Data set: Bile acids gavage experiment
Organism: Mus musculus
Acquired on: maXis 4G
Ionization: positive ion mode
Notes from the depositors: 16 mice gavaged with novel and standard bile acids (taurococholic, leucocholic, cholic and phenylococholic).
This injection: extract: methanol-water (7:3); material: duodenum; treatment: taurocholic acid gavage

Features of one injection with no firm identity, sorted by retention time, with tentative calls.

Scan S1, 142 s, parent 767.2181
# S (> 33 %)
252.0724 [C8H14NO8+] 384.1135
# M (8–33 %)
385.1154
# W (≤ 8 %)
253.0759 386.1174
-> Tentatively S-N6-succinyladenosine, O=C(O)CC(Nc1ncnc2c1ncn2C1OC(CO)C(O)C1O)C(=O)O (C14H17N5O8, [2M+H]+). This ion alone may not settle the call. Confidence 0.56.

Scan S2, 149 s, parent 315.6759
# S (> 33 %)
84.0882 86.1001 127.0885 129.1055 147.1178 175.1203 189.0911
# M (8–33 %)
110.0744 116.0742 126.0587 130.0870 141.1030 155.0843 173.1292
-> No annotation.

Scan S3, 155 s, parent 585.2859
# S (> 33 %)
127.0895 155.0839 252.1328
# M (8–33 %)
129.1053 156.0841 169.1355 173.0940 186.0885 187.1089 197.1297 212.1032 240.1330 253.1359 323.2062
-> Ion formula probably C25H41N6O10+. A better scan would help confirm this. Much of the strong signal is not assigned to this ion.
